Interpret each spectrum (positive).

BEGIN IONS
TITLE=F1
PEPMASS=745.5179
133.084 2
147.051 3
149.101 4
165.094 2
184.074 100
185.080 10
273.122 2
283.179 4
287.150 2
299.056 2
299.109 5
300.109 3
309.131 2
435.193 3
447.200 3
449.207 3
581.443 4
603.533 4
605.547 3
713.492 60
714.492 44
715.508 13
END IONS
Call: Neutral losses: CH2O to 715.508, CH4O to 713.492. No formula scored well. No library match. Retention time: 10.2 min.

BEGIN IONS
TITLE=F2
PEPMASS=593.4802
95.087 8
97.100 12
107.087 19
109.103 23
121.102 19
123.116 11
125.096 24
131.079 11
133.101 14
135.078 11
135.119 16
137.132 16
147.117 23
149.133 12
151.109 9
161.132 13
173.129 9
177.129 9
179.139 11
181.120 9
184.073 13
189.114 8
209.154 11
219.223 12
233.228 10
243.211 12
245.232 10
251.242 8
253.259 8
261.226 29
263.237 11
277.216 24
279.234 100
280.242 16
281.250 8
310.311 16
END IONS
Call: Best ion formula, uncertain: C36H65O6+. Retention time: 9.3 min.
Peak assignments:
281.250: C18H33O2+
279.234: C18H31O2+
277.216: C18H29O2+
263.237: C18H31O+
243.211: C18H27+
233.228: C17H29+
209.154: C13H21O2+
189.114: C9H17O4+
177.129: C12H17O+
161.132: C12H17+
149.133: C11H17+
147.117: C11H15+
137.132: C10H17+
135.119: C10H15+
133.101: C10H13+
125.096: C8H13O+
123.116: C9H15+
121.102: C9H13+
109.103: C8H13+
107.087: C8H11+
97.100: C7H13+
95.087: C7H11+

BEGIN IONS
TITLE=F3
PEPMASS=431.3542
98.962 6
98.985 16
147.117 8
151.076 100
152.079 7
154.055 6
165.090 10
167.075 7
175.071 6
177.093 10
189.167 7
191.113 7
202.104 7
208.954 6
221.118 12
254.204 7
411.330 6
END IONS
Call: Best ion formula, uncertain: C28H47O3+. Retention time: 6.2 min.
Peak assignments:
221.118: C13H17O3+
177.093: C11H13O2+
165.090: C10H13O2+
151.076: C9H11O2+
147.117: C11H15+
Chance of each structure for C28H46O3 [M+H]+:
Cc1c(O)cc2c(c1C)OC(C)(C(=O)CCC(C)CCCC(C)CCCC(C)C)CC2 (in silico), p=0.08
Cc1c(O)cc2c(c1C)OC(C)(CCCC(C)CCCC(C)CCCC(C)C)CC2=O, p=0.05
Cc1cc(O)c(C=O)c2c1OC(C)(CCCC(C)CCCC(C)CCCC(C)C)CC2, p=0.04
Cc1c(O)cc2c(c1C)OC(C)(CCCC(C)CCCC(C)CCCC(C)C=O)CC2 (in silico), p=0.03
not listed, p=0.80

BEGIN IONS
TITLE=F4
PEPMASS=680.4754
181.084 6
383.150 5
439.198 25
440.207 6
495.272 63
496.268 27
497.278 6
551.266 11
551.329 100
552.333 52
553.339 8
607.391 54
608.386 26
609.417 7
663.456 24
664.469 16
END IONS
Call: Best ion formula, uncertain: C42H67NO4P+. Likely class: Organic phosphoric acids and derivatives. Retention time: 10.7 min.
Peak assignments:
663.456: C42H64O4P+ (NH3 lost)
608.386: C37H55NO4P+ (C5H12 lost)
607.391: C38H56O4P+ (C4H11N lost)
551.329: C34H48O4P+
495.272: C30H40O4P+

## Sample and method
Sample origin: Homo sapiens
Acquired on: maXis
Material: plasma
Project: S aureus infection biomarkers
